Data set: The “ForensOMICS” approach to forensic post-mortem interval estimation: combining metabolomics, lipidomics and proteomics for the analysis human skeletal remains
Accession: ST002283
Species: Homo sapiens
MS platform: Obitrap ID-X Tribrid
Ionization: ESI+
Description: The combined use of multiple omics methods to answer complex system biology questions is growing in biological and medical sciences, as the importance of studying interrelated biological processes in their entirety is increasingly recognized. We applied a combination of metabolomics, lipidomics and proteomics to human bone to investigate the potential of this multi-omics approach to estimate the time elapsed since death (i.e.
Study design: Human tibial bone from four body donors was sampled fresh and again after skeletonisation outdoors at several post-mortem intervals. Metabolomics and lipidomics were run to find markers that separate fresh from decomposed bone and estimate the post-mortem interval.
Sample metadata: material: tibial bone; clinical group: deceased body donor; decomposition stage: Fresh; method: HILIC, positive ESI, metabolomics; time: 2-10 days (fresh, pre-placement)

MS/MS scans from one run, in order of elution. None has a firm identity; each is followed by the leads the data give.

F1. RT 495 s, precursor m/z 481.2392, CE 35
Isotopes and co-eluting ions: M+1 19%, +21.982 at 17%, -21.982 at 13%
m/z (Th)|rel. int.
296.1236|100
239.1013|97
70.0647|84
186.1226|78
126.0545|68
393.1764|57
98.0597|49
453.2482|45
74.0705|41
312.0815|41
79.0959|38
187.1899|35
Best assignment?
C21H33N6O7+; most likely C21H32N6O7 as [M+H]+. No structure assigned. Estimated probability 0.88.
Possible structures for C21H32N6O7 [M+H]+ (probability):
- CC(NC(=O)C1CCCN1C(=O)CNC(=O)C1CC(O)CN1C(=O)C1CCCN1C=O)C(N)=O (in silico), p=22%
- something else, p=78%
Peaks:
- 312.0815: C12H14N3O7+
- 239.1013: C11H15N2O4+
- 187.1899: C9H23N4+
- 186.1226: C8H16N3O2+
- 126.0545: C6H8NO2+
- 98.0597: C5H8NO+
- 70.0647: C4H8N+

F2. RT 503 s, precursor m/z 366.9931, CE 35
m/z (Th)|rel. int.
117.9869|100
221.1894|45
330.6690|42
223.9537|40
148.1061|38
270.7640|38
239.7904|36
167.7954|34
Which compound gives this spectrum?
Likely inorganic or metal-containing ion. Estimated probability 0.65. The spectrum may be mixed.

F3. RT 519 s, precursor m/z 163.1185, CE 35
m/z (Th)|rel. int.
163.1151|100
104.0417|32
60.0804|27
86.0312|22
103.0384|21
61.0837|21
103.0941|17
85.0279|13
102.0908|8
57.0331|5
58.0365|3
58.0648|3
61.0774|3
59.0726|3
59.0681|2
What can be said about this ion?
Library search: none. No confident formula. The spectrum may be mixed.

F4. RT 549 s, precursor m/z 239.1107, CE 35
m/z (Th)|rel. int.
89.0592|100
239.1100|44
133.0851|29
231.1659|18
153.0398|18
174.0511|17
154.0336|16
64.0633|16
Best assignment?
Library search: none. No confident formula. The spectrum may be mixed.

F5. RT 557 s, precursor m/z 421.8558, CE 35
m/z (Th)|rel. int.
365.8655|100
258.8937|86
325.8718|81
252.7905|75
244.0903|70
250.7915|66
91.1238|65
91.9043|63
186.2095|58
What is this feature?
Likely inorganic or metal-containing ion. Estimated probability 0.65.

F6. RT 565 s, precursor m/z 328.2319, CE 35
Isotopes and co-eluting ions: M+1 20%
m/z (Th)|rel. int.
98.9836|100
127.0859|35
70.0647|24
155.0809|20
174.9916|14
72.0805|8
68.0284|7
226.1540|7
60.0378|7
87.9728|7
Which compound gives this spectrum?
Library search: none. No confident formula.

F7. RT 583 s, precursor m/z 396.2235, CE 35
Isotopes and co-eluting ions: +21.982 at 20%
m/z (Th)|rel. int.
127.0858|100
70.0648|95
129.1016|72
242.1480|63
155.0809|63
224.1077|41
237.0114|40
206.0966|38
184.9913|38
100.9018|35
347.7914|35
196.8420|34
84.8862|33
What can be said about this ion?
C18H30N5O5+; most likely C18H29N5O5 as [M+H]+. No structure assigned. Likely class: Carboxylic acids and derivatives. This scan alone may not settle the call. Estimated probability 0.89.
Possible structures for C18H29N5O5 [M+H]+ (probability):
- NCC(=O)N1CCCC1C(=O)N1CC(O)CC1C(=O)NCC(=O)N1CCCC1 (in silico), p=12%
- something else, p=88%
Peaks:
- 242.1480: C11H20N3O3+
- 155.0809: C7H11N2O2+
- 129.1016: C6H13N2O+
- 127.0858: C6H11N2O+
- 70.0648: C4H8N+

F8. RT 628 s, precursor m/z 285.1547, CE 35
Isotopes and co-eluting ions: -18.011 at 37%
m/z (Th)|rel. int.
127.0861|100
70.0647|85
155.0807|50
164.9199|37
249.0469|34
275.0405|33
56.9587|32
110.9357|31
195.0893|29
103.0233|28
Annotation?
C12H21N4O4+; most likely C12H20N4O4 as [M+H]+. No structure assigned. Likely class: Carboxylic acids and derivatives. This scan alone may not settle the call. Estimated probability 0.93.
Possible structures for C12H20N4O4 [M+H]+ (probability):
- NCC(=O)N1CCCC1C(=O)N1CC(O)CC1C(N)=O (in silico), p=13%
- something else, p=87%
Peaks:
- 155.0807: C7H11N2O2+
- 127.0861: C6H11N2O+
- 70.0647: C4H8N+

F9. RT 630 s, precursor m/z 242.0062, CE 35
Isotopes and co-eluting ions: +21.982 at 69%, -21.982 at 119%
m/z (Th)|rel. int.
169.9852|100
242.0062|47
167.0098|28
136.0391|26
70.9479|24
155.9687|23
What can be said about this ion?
Likely inorganic or metal-containing ion. Estimated probability 0.65.

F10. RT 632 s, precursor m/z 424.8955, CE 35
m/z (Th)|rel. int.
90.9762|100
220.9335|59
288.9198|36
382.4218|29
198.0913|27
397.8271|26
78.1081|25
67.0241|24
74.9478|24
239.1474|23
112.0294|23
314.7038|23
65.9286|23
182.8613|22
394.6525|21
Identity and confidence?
Likely inorganic or metal-containing ion. Estimated probability 0.65. The spectrum may be mixed.

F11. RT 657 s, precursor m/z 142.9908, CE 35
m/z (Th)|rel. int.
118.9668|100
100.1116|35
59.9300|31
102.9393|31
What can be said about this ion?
Likely inorganic or metal-containing ion. Estimated probability 0.65.

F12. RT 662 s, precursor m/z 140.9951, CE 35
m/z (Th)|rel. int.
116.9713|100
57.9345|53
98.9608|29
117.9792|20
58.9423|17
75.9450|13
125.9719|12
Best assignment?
Likely inorganic or metal-containing ion. Estimated probability 0.80.

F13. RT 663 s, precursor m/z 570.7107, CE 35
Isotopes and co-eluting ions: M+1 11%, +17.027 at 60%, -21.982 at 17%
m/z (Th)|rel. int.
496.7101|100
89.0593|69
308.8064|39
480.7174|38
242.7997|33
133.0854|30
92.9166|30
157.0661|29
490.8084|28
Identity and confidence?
Likely inorganic or metal-containing ion. Estimated probability 0.65.

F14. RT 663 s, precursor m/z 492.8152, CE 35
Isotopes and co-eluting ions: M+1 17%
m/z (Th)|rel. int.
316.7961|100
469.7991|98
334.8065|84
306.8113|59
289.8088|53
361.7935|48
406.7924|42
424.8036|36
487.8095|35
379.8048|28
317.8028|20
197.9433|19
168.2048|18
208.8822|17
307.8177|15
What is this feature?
Likely inorganic or metal-containing ion. Estimated probability 0.80.

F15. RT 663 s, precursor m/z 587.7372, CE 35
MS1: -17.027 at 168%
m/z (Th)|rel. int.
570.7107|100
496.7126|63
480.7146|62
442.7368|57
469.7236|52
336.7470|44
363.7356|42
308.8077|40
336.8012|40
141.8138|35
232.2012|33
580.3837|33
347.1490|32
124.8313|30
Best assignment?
Likely inorganic or metal-containing ion. Estimated probability 0.80.
